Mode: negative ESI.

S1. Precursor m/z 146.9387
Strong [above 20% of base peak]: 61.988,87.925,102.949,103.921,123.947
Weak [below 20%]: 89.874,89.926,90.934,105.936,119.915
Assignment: Likely inorganic or metal-containing ion. RT = 178 s Energy setting: 57.

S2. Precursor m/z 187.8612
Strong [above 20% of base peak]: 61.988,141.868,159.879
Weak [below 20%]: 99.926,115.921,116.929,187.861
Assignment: Likely inorganic or metal-containing ion. RT = 178 s Energy setting: 57.

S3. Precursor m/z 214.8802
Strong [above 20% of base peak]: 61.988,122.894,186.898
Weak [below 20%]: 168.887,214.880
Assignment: Likely inorganic or metal-containing ion. RT = 179 s Energy setting: 57.

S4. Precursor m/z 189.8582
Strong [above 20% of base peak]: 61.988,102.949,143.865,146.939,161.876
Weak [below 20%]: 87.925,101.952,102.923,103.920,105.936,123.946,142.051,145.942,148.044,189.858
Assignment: Likely inorganic or metal-containing ion. RT = 179 s Energy setting: 57.

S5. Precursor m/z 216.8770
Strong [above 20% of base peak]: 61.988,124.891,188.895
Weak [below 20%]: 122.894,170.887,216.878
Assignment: Likely inorganic or metal-containing ion. RT = 179 s Energy setting: 57.

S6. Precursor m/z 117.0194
Strong [above 20% of base peak]: 73.030 [C3H5O2- (loss of CO2)],99.926
Weak [below 20%]: 59.988,83.984,99.009 [C4H3O3- (loss of H2O)],100.926,117.020 [precursor]
Assignment: [M-H]- of C4H6O4, probably Succinic acid, O=C(O)CCC(=O)O. RT = 179 s Energy setting: 57.
Ranked candidates for C4H6O4 [M-H]-: Succinic acid, O=C(O)CCC(=O)O 0.75 | not listed 0.25

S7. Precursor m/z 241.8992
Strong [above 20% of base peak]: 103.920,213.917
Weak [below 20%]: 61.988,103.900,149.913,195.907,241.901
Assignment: Likely inorganic or metal-containing ion. RT = 180 s Energy setting: 57.

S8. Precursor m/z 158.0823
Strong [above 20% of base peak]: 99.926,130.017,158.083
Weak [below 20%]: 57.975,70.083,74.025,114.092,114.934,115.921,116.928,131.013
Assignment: Tentative composition C7H12NO3-. A better scan would help confirm this. RT = 180 s Energy setting: 57.

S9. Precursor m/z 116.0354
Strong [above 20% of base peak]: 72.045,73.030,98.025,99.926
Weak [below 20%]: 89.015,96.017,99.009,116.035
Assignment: The ion is C4H6NO3-. The spectrum may be mixed. RT = 180 s Energy setting: 57.

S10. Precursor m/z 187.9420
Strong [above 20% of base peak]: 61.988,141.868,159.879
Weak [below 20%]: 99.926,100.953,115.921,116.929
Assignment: Likely inorganic or metal-containing ion. The spectrum may be mixed. RT = 181 s Energy setting: 57.

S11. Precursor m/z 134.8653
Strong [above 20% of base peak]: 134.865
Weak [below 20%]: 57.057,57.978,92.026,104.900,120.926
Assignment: Likely inorganic or metal-containing ion. The spectrum may be mixed. RT = 181 s Energy setting: 57.

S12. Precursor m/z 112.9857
Strong [above 20% of base peak]: 68.996 [CF3- (loss of CO2)]
Weak [below 20%]: 112.986 [precursor]
Assignment: [M-H]- of C2HF3O2, probably Trifluoroacetic acid, O=C(O)C(F)(F)F. A better scan would help confirm this. RT = 182 s Energy setting: 57.
Ranked candidates for C2HF3O2 [M-H]-: Trifluoroacetic acid, O=C(O)C(F)(F)F 0.76 | not listed 0.24

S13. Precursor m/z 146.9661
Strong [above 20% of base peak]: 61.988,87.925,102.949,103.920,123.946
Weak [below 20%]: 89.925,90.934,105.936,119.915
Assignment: Likely inorganic or metal-containing ion. The spectrum may be mixed. RT = 182 s Energy setting: 57.

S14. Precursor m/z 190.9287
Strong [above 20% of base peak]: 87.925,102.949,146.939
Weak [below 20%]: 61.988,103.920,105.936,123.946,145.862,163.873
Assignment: Likely inorganic or metal-containing ion. RT = 183 s Energy setting: 57.

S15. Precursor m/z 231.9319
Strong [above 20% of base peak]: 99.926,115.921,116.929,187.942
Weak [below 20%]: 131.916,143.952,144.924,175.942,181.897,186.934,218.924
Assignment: Likely inorganic or metal-containing ion. RT = 183 s Energy setting: 57.

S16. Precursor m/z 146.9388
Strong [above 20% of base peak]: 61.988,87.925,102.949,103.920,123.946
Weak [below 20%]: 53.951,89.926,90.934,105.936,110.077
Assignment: Likely inorganic or metal-containing ion. RT = 183 s Energy setting: 57.

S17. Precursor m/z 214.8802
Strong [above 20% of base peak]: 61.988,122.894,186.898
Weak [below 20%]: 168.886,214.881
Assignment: Likely inorganic or metal-containing ion. RT = 183 s Energy setting: 57.

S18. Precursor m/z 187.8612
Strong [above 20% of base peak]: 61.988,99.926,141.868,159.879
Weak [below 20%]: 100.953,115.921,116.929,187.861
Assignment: Likely inorganic or metal-containing ion. RT = 184 s Energy setting: 57.

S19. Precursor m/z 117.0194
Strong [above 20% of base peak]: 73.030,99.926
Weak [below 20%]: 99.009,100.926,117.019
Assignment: [M-H]- of C4H6O4, probably Succinic acid, O=C(O)CCC(=O)O. RT = 184 s Energy setting: 57.

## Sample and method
Organism listed for the study: Eggerthella lenta
Instrument: Thermo Q Exactive HF hybrid Orbitrap
Run details: arg group: HR; sample: HR_2243_TP4i_3; material: Bacterial culture supernatant; chromatography: HILIC; ACQUITY UPLC BEH Amide (150 x 2.1mm,1.7um); time: 56
Project: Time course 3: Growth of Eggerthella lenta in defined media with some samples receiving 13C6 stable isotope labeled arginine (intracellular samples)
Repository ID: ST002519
